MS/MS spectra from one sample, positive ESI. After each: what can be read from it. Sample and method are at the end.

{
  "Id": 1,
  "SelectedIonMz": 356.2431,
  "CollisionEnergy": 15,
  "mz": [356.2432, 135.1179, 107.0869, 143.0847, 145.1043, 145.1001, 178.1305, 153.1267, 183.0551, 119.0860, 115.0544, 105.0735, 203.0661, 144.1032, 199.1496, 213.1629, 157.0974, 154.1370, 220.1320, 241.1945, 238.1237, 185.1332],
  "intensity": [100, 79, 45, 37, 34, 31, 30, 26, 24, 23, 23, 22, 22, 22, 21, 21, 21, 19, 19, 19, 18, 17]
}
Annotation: Ion formula probably C19H34NO5+. This scan alone may not settle the call. Confidence 0.87. Elutes at 6.7 min.
Assigned peaks: 356.2432 = precursor; 241.1945 = C18H25+; 213.1629 = C16H21+; 185.1332 = C14H17+; 153.1267 = C10H17O+; 145.1001 = C11H13+; 144.1032 = C7H14NO2+; 143.0847 = C11H11+; 135.1179 = C10H15+; 119.0860 = C9H11+; 115.0544 = C9H7+; 107.0869 = C8H11+

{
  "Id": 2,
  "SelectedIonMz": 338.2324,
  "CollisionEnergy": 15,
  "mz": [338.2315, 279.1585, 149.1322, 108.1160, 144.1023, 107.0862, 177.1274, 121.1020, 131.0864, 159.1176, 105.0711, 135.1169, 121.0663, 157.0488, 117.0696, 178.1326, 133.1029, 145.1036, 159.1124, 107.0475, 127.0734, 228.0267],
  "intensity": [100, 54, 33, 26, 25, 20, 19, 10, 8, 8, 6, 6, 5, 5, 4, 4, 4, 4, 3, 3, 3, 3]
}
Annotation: Likely the lipid CAR 12:3 (C19H31NO4, [M+H]+). Confidence 0.77. Elutes at 6.8 min.
Assigned peaks: 338.2315 = precursor; 279.1585 = C16H23O4+ (C3H9N lost); 177.1274 = C12H17O+; 159.1176 = C12H15+; 157.0488 = C7H9O4+; 149.1322 = C11H17+; 144.1023 = C7H14NO2+; 135.1169 = C10H15+; 131.0864 = C10H11+; 121.1020 = C9H13+; 121.0663 = C8H9O+; 117.0696 = C9H9+; 107.0862 = C8H11+; 105.0711 = C8H9+

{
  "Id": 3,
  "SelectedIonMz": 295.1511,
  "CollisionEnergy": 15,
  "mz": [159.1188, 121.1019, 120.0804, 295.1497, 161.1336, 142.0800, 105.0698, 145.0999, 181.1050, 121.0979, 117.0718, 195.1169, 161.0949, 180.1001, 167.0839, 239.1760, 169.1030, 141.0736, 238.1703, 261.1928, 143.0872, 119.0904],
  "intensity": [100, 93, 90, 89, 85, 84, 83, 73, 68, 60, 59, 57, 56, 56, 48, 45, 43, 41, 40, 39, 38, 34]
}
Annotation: Fragments with one fitting formula: 161.1336 C12H17+, 121.1019 C9H13+, 105.0698 C8H9+. Elutes at 6.8 min.

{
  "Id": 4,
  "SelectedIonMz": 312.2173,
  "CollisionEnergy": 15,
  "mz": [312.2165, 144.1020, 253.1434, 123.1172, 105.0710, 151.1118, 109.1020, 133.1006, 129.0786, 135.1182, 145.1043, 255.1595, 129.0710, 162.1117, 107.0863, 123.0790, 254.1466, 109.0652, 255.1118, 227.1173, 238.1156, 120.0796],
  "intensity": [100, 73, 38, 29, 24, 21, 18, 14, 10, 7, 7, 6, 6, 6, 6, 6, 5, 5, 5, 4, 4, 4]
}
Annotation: The ion is C17H30NO4+. Confidence 1.00. Elutes at 6.7 min.
Assigned peaks: 312.2165 = precursor; 255.1595 = C14H23O4+ (C3H7N lost); 253.1434 = C14H21O4+ (C3H9N lost); 162.1117 = C7H16NO3+; 151.1118 = C10H15O+; 144.1020 = C7H14NO2+; 135.1182 = C10H15+; 133.1006 = C10H13+; 129.0710 = C10H9+; 123.1172 = C9H15+; 120.0796 = C8H10N+; 109.1020 = C8H13+; 109.0652 = C7H9O+; 107.0863 = C8H11+; 105.0710 = C8H9+

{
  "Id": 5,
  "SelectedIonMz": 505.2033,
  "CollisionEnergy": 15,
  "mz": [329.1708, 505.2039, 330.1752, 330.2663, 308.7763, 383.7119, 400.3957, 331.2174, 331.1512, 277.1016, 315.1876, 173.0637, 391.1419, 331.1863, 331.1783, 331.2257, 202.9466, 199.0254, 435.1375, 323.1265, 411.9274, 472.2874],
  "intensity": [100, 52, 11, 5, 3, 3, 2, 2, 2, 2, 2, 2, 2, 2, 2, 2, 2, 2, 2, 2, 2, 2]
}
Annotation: Ion C24H34NaO10+, likely [M+Na]+ of C24H34O10; structure open. This scan alone may not settle the call. Confidence 0.89. Elutes at 6.8 min.
Assigned peaks: 505.2039 = precursor; 329.1708 = C18H26NaO4+

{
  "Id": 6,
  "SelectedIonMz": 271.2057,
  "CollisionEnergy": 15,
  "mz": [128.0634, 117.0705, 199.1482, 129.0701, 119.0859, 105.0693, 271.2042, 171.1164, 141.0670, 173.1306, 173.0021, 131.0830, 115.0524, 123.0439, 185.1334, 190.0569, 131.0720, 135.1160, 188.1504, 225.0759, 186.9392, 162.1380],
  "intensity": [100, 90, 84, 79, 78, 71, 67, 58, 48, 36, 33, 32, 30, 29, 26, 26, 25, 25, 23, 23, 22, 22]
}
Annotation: Ion formula probably C19H27O+. Elutes at 6.5 min.

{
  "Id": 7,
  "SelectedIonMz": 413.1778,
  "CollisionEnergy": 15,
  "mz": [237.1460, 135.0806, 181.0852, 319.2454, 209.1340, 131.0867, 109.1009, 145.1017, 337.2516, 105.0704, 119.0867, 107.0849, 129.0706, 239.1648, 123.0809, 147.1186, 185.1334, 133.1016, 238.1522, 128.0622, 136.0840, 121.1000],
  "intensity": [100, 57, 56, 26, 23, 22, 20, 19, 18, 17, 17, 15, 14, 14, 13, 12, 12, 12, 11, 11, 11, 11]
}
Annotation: Precursor loses C6H8O6 to 237.1460. Fragments with one fitting formula: 145.1017 C11H13+, 133.1016 C10H13+, 131.0867 C10H11+, 129.0706 C10H9+, 119.0867 C9H11+, 105.0704 C8H9+. Candidate ion formulas, none certain: C18H30NaO9+ 0.09. Elutes at 6.6 min.

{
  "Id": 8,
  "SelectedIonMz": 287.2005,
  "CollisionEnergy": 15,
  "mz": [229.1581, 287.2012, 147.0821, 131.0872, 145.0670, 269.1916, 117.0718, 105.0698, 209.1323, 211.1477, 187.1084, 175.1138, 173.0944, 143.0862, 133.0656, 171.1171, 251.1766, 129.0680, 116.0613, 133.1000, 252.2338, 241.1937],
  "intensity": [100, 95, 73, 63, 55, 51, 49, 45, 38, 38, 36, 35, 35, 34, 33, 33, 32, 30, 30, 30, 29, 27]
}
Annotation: The ion is C19H27O2+. Elutes at 6.6 min.

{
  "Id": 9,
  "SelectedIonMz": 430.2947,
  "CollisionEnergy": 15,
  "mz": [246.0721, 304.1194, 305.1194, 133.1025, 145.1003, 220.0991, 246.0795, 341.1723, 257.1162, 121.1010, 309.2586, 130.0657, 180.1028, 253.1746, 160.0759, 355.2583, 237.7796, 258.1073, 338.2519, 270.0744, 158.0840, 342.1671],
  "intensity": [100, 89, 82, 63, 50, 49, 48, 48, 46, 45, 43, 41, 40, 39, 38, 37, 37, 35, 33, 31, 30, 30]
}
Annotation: Ion formula probably C26H40NO4+. This ion alone may not settle the call. Some main peaks are unassigned, so the spectrum may be mixed. Elutes at 6.7 min.

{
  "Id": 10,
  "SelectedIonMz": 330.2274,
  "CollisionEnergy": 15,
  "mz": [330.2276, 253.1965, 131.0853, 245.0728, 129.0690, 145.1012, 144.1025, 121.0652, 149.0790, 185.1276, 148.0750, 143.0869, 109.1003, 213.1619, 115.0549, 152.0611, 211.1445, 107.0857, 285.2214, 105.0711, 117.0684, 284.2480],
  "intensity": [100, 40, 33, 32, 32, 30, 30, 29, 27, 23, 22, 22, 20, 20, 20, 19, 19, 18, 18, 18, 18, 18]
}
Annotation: Ion formula probably C17H32NO5+. This ion alone may not settle the call. Elutes at 6.6 min.

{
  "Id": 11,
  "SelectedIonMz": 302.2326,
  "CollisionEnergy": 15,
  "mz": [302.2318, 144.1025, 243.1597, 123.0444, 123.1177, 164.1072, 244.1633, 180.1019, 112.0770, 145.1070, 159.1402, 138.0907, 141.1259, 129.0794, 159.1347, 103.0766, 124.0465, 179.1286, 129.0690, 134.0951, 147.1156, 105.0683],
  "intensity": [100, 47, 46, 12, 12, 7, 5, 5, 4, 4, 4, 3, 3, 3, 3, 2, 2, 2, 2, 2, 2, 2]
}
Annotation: Likely the lipid CAR 9:0 (C16H31NO4, [M+H]+). Confidence 0.76. Elutes at 6.6 min.
Assigned peaks: 302.2318 = precursor; 243.1597 = C13H23O4+ (C3H9N lost); 179.1286 = C8H19O4+; 164.1072 = C10H14NO+; 144.1025 = C7H14NO2+; 138.0907 = C8H12NO+; 123.1177 = C9H15+; 123.0444 = C7H7O2+; 112.0770 = C6H10NO+; 103.0766 = C5H11O2+

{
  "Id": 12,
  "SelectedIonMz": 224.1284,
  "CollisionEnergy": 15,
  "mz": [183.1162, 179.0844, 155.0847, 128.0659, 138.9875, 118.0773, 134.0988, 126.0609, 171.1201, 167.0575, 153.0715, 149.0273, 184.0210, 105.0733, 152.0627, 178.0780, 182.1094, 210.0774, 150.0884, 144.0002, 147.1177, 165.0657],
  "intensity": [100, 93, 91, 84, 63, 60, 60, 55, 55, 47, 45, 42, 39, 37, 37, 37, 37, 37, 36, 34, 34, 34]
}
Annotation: Ion formula probably C12H18NO3+. Some main peaks are unassigned, so the spectrum may be mixed. Elutes at 6.9 min.

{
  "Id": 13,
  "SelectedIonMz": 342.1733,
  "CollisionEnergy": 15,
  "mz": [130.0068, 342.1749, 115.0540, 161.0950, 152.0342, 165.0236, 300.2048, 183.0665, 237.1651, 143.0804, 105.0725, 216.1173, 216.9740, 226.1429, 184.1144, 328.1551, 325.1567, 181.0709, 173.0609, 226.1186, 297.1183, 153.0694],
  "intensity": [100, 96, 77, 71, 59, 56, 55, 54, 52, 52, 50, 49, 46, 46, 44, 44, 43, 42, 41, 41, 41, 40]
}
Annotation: Ion C17H28NO4S+, likely [M+H]+ of C17H27NO4S; structure open. This scan alone may not settle the call. Confidence 0.83. Elutes at 6.9 min.
Assigned peaks: 342.1749 = precursor; 297.1183 = C15H21O4S+ (C2H7N lost); 226.1429 = C12H20NO3+; 184.1144 = C10H18NS+; 183.0665 = C9H11O4+; 173.0609 = C11H9O2+; 161.0950 = C11H13O+; 153.0694 = C12H9+; 152.0342 = C7H6NO3+; 115.0540 = C9H7+; 105.0725 = C5H13S+
Structure candidates for C17H27NO4S [M+H]+, most likely first: CCCCCc1ccc(C(=O)OC(CC(=O)[O-])C[N+](C)(C)C)s1 (in silico), p=0.16; none of these, p=0.84

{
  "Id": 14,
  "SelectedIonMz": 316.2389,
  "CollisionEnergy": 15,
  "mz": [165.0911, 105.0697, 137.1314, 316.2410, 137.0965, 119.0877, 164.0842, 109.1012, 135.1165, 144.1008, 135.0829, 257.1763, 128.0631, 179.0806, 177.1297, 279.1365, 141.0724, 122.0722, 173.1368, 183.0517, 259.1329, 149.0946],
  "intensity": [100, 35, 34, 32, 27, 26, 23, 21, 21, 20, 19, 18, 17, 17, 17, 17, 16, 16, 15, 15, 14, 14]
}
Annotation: Fragments with one fitting formula: 109.1012 C8H13+, 105.0697 C8H9+. Candidate ion formulas, none certain: C19H30N3O+ 0.23. Elutes at 6.9 min.

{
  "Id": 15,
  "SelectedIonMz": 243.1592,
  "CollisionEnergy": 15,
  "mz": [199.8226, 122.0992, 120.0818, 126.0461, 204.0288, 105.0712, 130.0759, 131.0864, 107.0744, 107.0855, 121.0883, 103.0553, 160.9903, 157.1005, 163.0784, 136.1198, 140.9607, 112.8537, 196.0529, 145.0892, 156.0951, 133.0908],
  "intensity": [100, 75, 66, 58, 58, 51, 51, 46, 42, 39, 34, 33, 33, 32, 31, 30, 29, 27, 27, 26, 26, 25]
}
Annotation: Fragments with one fitting formula: 120.0818 C8H10N+, 107.0855 C8H11+. Possible markers: 120.0818 (phenylalanine immonium). Elutes at 6.6 min.

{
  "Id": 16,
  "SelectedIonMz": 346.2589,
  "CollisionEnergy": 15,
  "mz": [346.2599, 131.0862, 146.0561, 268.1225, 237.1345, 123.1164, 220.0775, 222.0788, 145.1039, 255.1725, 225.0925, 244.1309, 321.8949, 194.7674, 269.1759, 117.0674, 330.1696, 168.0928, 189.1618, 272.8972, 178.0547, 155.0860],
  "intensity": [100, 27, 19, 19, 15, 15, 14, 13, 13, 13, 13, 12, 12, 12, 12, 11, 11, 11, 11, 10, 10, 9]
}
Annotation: Ion formula probably C18H36NO5+. This ion alone may not settle the call. Elutes at 6.7 min.

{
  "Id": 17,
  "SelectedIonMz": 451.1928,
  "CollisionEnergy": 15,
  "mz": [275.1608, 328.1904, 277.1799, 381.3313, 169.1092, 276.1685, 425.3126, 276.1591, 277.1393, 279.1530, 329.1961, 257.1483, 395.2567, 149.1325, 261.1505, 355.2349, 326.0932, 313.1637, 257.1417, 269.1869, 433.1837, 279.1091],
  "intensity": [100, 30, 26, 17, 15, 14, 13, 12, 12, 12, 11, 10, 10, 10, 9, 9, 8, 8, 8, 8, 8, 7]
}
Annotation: Ion formula probably C21H32NaO9+. The call may need more than this one scan. Confidence 0.70. Elutes at 6.7 min.
Assigned peaks: 433.1837 = C21H30NaO8+ (H2O lost); 279.1091 = C11H19O8+; 277.1393 = C14H22NaO4+; 275.1608 = C15H24NaO3+; 269.1869 = C17H26NaO+; 261.1505 = C16H21O3+; 149.1325 = C11H17+

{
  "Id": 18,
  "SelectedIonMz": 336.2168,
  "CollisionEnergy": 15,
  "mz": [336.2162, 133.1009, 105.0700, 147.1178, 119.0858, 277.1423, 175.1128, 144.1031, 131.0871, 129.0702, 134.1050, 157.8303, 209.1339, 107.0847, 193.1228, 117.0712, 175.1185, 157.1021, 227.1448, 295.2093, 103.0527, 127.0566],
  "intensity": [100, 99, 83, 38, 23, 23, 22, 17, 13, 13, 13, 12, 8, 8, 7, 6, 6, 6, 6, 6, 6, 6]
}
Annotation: Ion formula probably C19H30NO4+. Confidence 0.81. Elutes at 6.6 min.
Assigned peaks: 336.2162 = precursor; 277.1423 = C16H21O4+ (C3H9N lost); 227.1448 = C16H19O+; 209.1339 = C16H17+; 193.1228 = C12H17O2+; 175.1128 = C12H15O+; 157.1021 = C12H13+; 147.1178 = C11H15+; 144.1031 = C7H14NO2+; 133.1009 = C10H13+; 129.0702 = C10H9+; 119.0858 = C9H11+; 117.0712 = C9H9+; 107.0847 = C8H11+; 105.0700 = C8H9+

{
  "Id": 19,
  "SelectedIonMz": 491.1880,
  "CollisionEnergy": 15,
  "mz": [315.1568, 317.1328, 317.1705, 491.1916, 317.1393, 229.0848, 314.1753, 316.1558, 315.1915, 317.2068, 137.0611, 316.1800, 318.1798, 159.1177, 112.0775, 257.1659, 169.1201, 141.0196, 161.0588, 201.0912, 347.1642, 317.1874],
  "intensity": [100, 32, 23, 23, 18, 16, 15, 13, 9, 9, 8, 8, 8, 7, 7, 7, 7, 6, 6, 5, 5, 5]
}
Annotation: Ion formula probably C23H32NaO10+. This scan alone may not settle the call. Confidence 0.83. Elutes at 6.6 min.
Assigned peaks: 491.1916 = precursor; 317.1874 = C21H26NaO+; 317.1705 = C17H26NaO4+; 317.1393 = C18H21O5+; 315.1915 = C18H28NaO3+; 315.1568 = C17H24NaO4+; 201.0912 = C13H13O2+; 169.1201 = C8H18NaO2+; 159.1177 = C12H15+; 141.0196 = C6H5O4+; 137.0611 = C8H9O2+

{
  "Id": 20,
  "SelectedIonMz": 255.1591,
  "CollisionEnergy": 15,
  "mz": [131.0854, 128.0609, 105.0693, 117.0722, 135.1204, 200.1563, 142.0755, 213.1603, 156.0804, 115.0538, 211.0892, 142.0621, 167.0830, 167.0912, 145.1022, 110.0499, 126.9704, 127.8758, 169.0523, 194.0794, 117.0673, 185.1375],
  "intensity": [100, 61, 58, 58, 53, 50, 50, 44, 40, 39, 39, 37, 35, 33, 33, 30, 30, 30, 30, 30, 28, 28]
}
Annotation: Ion formula probably C14H23O4+. May be an in-source fragment. Some main peaks are unassigned, so the spectrum may be mixed. Elutes at 6.9 min.

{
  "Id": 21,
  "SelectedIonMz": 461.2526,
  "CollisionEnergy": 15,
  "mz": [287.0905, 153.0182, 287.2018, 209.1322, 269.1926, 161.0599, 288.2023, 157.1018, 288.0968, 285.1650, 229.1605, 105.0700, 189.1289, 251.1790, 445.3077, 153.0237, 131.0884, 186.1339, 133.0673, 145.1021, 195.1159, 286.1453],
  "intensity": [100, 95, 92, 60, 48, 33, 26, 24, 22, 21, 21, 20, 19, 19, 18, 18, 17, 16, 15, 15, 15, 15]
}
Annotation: Ion formula probably C26H37O7+. Confidence 0.57. Elutes at 6.5 min.
Assigned peaks: 287.2018 = C19H27O2+; 287.0905 = C16H15O5+; 269.1926 = C19H25O+; 251.1790 = C19H23+; 229.1605 = C16H21O+; 209.1322 = C16H17+; 195.1159 = C15H15+; 189.1289 = C13H17O+; 161.0599 = C10H9O2+; 157.1018 = C12H13+; 153.0182 = C7H5O4+; 145.1021 = C11H13+; 105.0700 = C8H9+
Structure candidates for C26H38O8 [M+H-H2O]+, most likely first: 4'-O-demethylsordarin, CC(C)C1=CC2CC3(C=O)C4CCC(C)C4CC2(COC2OC(C)C(O)C(O)C2O)C13C(=O)O, p=0.13; none of these, p=0.87

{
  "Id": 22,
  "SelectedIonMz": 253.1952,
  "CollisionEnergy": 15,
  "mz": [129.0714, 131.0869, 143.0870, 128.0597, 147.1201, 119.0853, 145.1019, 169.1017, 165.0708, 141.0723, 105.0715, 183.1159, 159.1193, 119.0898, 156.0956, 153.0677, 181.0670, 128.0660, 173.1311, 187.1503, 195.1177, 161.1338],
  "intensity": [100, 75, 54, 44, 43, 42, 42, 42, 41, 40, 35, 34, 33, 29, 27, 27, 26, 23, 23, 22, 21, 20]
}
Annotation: Ion formula probably C19H25+. Some main peaks are unassigned, so the spectrum may be mixed. Elutes at 6.4 min.

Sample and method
Instrument: Waters SYNAPT G2-S
